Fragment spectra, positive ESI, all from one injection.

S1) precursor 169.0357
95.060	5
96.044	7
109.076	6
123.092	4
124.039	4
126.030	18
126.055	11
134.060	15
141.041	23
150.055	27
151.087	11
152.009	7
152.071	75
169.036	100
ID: Likely formula C5H4N4O3 ([M+H]+, ion C5H5N4O3+). Elutes at 21 s.

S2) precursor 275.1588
70.065	45	C4H8N+
72.081	28	C4H10N+
84.044	18	C4H6NO+
84.081	74	C5H10N+
86.096	70	C5H12N+
98.096	28	C6H12N+
114.091	18	C6H12NO+
116.071	32	C5H10NO2+
120.081	19	C8H10N+
130.086	24	C6H12NO2+
132.102	25	C6H14NO2+
157.043	46
229.154	32	C11H21N2O3+ (CH2O2 lost)
259.144	100
ID: Likely formula C12H22N2O5 ([M+H]+, ion C12H23N2O5+). Class: Carboxylic acids and derivatives. Elutes at 42 s.

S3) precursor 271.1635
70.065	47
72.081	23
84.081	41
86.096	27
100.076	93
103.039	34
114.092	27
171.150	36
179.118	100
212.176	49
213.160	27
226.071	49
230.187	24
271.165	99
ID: Fragments with one fitting formula: 171.150 C9H19N2O+, 114.092 C6H12NO+, 103.039 C4H7O3+, 86.096 C5H12N+, 84.081 C5H10N+, 72.081 C4H10N+, 70.065 C4H8N+. Possible markers: 86.096 (leucine or isoleucine immonium), 84.081 (lysine or pipecolate immonium), 70.065 (proline immonium). Formula: undetermined. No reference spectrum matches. Elutes at 65 s.

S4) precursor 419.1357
70.065	100	C4H8N+
72.081	62	C4H10N+
84.081	80	C5H10N+
86.097	70	C5H12N+
110.071	14
116.071	55	C5H10NO2+
120.081	14	C8H10N+
127.032	61
130.086	24	C6H12NO2+
186.106	35
238.071	29	C11H12NO5+
270.069	12	C16H13ClNO+
316.074	31	C17H15ClNO3+
375.148	58	C20H24ClN2O3+ (CO2 lost)
ID: [M+NH4]+ of C21H20ClNO5; a weak lead is Flavopiridol, CN1CCC(c2c(O)cc(O)c3c(=O)cc(-c4ccccc4Cl)oc23)C(O)C1 or something close to it. Elutes at 89 s.
Structure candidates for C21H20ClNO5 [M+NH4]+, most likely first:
  Flavopiridol, CN1CCC(c2c(O)cc(O)c3c(=O)cc(-c4ccccc4Cl)oc23)C(O)C1: 0.26
  not listed: 0.74

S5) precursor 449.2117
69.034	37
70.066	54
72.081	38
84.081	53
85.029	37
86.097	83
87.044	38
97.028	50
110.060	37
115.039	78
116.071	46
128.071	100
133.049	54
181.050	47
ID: Fragments with one fitting formula: 128.071 C6H10NO2+, 116.071 C5H10NO2+, 115.039 C5H7O3+, 97.028 C5H5O2+, 87.044 C4H7O2+, 86.097 C5H12N+, 85.029 C4H5O2+, 84.081 C5H10N+, 72.081 C4H10N+, 70.066 C4H8N+, 69.034 C4H5O+. Possible markers: 86.097 (leucine or isoleucine immonium), 84.081 (lysine or pipecolate immonium), 70.066 (proline immonium). Ranked ion formulas (unconfirmed): C19H33N2O10+, score 0.30. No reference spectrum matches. Elutes at 90 s.

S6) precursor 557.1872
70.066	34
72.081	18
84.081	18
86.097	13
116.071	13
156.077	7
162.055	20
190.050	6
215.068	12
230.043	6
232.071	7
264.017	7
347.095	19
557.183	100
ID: Fragments with one fitting formula: 116.071 C5H10NO2+, 86.097 C5H12N+, 84.081 C5H10N+, 72.081 C4H10N+, 70.066 C4H8N+. Possible markers: 86.097 (leucine or isoleucine immonium), 84.081 (lysine or pipecolate immonium), 70.066 (proline immonium). Formula: undetermined. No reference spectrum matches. Elutes at 93 s.

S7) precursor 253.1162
70.065	11	C4H8N+
84.081	19	C5H10N+
86.097	12	C5H12N+
104.107	28
105.034	21	C7H5O+
124.023	14
154.047	14
162.055	100	C9H8NO2+ (C3H9NO2 lost)
163.059	10
190.050	43	C10H8NO3+ (C2H9NO lost)
208.061	56	C10H10NO4+ (C2H7N lost)
208.095	12
235.144	29
253.117	33	C12H17N2O4+ precursor
ID: Likely formula C12H13NO4 ([M+NH4]+, ion C12H17N2O4+). Elutes at 94 s.

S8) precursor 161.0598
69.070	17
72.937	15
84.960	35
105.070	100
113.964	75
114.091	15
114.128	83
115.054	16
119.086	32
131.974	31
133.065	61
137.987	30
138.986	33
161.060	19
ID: Composition C10H9O2+; not identified further. Much of the strong signal is not assigned to this ion. Elutes at 104 s.

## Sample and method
Source: Mus musculus
Acquired on: Q Exactive
Study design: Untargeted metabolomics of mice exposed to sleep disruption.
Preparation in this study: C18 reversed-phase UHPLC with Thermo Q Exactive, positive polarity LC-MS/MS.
Treatment: sleep disruption (group not specified)
Strain: C57BL/6N
Method: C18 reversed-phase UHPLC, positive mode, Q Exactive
Data set: ONR MouseStudy
Keywords: Sleep disruption
